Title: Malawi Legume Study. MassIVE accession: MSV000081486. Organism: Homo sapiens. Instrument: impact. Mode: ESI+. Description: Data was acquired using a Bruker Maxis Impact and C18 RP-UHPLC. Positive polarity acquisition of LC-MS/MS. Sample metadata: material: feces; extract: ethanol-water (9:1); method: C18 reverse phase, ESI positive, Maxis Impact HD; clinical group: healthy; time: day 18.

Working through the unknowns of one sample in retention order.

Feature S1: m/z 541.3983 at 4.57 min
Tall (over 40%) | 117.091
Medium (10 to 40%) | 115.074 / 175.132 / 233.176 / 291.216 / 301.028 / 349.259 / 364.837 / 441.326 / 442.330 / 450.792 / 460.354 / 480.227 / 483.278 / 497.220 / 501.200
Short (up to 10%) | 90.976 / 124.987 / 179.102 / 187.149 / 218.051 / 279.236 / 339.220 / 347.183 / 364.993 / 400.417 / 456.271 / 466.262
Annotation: Likely PPG (9), CC(O)COC(C)COC(C)COC(C)COC(C)COC(C)COC(C)COC(C)COC(C)CO (C27H56O10, [M+H]+). Class: Organooxygen compounds. (p = 0.85).
Chance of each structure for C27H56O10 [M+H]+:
  PPG (9), CC(O)COC(C)COC(C)COC(C)COC(C)COC(C)COC(C)COC(C)COC(C)CO: 0.85
  something else: 0.15
Peak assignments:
  m/z 117.091 C6H13O2+
  m/z 187.149 C14H19+
  m/z 233.176 C12H25O4+
  m/z 291.216 C15H31O5+
  m/z 349.259 C18H37O6+

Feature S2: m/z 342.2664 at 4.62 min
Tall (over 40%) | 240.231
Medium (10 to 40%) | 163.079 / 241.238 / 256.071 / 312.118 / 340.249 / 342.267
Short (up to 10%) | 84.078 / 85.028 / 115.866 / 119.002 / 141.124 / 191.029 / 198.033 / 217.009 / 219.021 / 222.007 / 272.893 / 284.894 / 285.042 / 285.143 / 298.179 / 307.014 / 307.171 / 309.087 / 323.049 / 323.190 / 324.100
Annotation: Tentative composition C19H36NO4+. A better scan would help confirm this.

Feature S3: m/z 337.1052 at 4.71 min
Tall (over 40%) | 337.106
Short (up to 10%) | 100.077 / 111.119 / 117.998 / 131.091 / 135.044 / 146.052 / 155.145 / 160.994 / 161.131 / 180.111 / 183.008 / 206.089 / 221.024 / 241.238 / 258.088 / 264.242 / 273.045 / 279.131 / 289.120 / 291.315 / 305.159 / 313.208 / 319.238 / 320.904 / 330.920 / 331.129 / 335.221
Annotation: The ion is C18H18NaO5+. Another ion of the same compound would help confirm this.

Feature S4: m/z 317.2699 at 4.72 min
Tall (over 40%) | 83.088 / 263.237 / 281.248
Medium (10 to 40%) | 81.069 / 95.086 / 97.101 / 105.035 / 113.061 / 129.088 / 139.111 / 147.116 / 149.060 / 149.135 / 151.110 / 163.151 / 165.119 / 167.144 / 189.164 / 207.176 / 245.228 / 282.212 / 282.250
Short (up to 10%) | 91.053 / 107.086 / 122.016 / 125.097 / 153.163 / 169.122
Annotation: Ion C18H37O4+, likely [M+H]+ of C18H36O4; structure open. Class: Fatty Acyls. (p = 0.72).
Chance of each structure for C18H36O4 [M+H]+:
  10,18-dihydroxyoctadecanoic acid, O=C(O)CCCCCCCCC(O)CCCCCCCCO: 0.07
  12,18-dihydroxyoctadecanoate, O=C(O)CCCCCCCCCCC(O)CCCCCCO: 0.05
  9,10-Dihydroxystearic acid, CCCCCCCCC(O)C(O)CCCCCCCC(=O)O: 0.03
  something else: 0.85
Peak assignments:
  m/z 81.069 C6H9+
  m/z 95.086 C7H11+
  m/z 97.101 C7H13+
  m/z 107.086 C8H11+
  m/z 113.061 C6H9O2+
  m/z 125.097 C8H13O+
  m/z 139.111 C9H15O+
  m/z 147.116 C11H15+
  m/z 153.163 C11H21+
  m/z 167.144 C11H19O+
  m/z 169.122 C10H17O2+
  m/z 245.228 C18H29+ (H8O4 lost)
  m/z 263.237 C18H31O+ (3 H2O lost)
  m/z 281.248 C18H33O2+ (2 H2O lost)

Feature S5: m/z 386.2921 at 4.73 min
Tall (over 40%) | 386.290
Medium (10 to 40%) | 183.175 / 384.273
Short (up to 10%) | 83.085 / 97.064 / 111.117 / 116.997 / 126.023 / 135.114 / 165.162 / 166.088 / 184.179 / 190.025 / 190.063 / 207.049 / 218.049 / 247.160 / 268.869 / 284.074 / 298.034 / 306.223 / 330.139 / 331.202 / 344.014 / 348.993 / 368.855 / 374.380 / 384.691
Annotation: Tentative composition C21H40NO5+. A better scan would help confirm this.

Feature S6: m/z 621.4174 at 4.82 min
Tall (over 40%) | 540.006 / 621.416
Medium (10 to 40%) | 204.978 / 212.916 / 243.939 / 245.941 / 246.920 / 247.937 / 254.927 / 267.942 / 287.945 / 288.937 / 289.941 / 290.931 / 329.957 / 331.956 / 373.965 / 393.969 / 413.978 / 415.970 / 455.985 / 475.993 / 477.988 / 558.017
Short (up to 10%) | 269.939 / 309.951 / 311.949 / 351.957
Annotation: Tentative composition C30H62NaO11+. Another ion of the same compound would help confirm this. Some main peaks are unassigned, so the spectrum may be mixed.

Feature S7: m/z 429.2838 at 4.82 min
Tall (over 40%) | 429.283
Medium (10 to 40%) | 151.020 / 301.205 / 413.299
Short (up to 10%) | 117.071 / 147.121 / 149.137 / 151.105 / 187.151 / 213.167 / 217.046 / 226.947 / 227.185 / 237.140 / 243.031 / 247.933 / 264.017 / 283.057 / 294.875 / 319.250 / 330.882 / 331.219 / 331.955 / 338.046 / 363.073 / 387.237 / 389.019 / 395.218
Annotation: Mass differences fit C3H6 to 387.237.

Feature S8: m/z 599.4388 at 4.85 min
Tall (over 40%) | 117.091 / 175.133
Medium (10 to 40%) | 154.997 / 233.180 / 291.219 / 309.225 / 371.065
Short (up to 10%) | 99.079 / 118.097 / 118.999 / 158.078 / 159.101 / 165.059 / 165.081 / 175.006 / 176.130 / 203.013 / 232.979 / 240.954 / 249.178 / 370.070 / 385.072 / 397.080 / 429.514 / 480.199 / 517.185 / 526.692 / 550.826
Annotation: Tentatively PPG (10), CC(O)COC(C)COC(C)COC(C)COC(C)COC(C)COC(C)COC(C)COC(C)COC(C)CO (C30H62O11, [M+H]+). Class: Organooxygen compounds. (p = 0.61).
Chance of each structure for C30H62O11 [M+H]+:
  PPG (10), CC(O)COC(C)COC(C)COC(C)COC(C)COC(C)COC(C)COC(C)COC(C)COC(C)CO: 0.61
  CC(O)COC(C)COC(C)COC(C)COC(C)COCC(C)OCC(C)OCC(C)OCC(C)OCC(C)O: 0.17
  something else: 0.22
Peak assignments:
  m/z 117.091 C6H13O2+
  m/z 159.101 C8H15O3+
  m/z 175.133 C9H19O3+

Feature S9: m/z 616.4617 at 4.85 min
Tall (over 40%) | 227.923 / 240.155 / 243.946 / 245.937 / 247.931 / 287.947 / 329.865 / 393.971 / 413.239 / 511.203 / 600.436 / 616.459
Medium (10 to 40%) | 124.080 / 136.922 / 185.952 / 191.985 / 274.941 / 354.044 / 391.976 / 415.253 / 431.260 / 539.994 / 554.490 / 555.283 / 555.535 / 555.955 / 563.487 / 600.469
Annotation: The ion is C30H66NO11+. A better scan would help confirm this. Some main peaks are unassigned, so the spectrum may be mixed.

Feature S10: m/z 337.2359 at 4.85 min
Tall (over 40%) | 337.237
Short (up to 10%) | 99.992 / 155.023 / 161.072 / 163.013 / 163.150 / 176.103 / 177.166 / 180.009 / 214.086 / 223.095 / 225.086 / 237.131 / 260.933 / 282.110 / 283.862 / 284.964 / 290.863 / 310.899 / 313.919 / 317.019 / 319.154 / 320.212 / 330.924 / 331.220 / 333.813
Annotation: Tentative composition C20H33O4+. A better scan would help confirm this.

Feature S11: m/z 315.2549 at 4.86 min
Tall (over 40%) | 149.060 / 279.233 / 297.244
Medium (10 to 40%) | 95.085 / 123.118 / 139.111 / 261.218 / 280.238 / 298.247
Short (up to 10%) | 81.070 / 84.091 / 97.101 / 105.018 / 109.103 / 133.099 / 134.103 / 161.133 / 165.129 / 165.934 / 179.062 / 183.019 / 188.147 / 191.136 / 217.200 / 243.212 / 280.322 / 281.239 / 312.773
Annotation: Ion C18H35O4+, likely [M+H]+ of C18H34O4; structure open. A better scan would help confirm this. (p = 0.72).
Peak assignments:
  m/z 81.070 C6H9+
  m/z 95.085 C7H11+
  m/z 97.101 C7H13+
  m/z 105.018 C3H5O4+
  m/z 123.118 C9H15+
  m/z 139.111 C9H15O+
  m/z 161.133 C12H17+
  m/z 165.129 C11H17O+
  m/z 243.212 C18H27+ (H8O4 lost)
  m/z 279.233 C18H31O2+ (2 H2O lost)
  m/z 297.244 C18H33O3+ (H2O lost)

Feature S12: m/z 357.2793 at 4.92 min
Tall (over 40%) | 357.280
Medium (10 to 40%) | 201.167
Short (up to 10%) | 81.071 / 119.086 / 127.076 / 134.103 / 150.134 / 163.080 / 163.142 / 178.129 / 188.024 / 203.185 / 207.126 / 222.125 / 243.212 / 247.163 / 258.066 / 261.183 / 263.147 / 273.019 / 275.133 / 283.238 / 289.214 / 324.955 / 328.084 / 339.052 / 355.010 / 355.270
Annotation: The ion is C24H37O2+. A better scan would help confirm this.

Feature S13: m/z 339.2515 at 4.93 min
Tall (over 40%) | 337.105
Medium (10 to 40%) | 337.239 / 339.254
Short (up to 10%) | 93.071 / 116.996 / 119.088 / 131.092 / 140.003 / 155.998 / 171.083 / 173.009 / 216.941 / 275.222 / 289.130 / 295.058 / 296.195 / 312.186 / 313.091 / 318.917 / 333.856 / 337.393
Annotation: Tentative composition C18H36NaO4+. A better scan would help confirm this. Some main peaks are unassigned, so the spectrum may be mixed.

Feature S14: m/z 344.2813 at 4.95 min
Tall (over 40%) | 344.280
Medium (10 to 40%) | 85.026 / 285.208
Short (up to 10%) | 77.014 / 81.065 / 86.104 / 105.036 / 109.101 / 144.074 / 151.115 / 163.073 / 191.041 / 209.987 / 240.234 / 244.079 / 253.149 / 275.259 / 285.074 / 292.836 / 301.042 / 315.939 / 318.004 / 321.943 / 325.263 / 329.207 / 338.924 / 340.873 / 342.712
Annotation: Tentative composition C19H38NO4+.

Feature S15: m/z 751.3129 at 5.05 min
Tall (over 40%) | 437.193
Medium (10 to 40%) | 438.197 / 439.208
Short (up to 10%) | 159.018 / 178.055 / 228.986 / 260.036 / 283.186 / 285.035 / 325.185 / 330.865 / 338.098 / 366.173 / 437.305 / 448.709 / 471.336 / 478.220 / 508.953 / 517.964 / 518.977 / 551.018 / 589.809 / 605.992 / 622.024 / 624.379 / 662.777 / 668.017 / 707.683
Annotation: Not annotated.

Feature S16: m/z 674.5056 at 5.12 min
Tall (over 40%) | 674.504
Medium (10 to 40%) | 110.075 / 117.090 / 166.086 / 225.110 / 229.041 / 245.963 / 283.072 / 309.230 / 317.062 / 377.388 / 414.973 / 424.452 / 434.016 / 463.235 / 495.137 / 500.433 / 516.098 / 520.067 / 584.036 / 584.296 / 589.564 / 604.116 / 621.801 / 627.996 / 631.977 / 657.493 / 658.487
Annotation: Tentative composition C33H72NO12+. A better scan would help confirm this.

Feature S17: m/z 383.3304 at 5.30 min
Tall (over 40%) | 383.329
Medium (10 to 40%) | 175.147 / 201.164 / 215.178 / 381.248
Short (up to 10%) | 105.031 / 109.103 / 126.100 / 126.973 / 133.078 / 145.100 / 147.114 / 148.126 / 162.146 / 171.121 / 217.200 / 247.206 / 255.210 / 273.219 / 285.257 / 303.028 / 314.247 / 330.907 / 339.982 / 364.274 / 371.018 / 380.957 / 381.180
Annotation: The ion is C27H43O+. A better scan would help confirm this.

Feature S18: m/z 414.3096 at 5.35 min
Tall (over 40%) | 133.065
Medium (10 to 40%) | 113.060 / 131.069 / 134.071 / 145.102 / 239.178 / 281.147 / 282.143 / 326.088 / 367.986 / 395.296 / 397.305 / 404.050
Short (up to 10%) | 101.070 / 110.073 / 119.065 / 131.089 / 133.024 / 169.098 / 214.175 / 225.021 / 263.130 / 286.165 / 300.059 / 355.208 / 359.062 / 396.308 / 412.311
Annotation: Tentative composition C27H41O3+. The selected precursor is its M+1 isotope peak. (p = 0.77)

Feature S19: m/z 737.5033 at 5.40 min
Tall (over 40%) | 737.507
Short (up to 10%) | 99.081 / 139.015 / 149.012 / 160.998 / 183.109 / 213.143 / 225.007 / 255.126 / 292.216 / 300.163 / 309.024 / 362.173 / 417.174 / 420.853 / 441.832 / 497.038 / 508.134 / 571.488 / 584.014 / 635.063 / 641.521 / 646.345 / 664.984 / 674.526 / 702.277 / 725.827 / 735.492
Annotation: Tentative composition C36H74NaO13+. Another ion of the same compound would help confirm this.
